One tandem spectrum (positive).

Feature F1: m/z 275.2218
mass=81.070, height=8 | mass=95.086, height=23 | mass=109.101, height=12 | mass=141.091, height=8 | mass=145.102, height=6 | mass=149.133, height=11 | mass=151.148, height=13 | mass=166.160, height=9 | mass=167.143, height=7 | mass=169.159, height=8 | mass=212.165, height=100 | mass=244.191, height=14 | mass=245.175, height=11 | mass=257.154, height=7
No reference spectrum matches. No formula scored well. Low-mass fragments fit 169.159 C11H21O+, 166.160 C11H20N+. RT = 497 s

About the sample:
Source given for the study: environmental samples
Instrument: Q Exactive
Preparation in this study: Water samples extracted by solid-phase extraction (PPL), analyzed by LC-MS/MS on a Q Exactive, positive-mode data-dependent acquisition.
Sample: extract: solid-phase extraction (PPL); material: reef seawater dissolved organic matter (PPL extract); setting: coral reef, Moorea
Study: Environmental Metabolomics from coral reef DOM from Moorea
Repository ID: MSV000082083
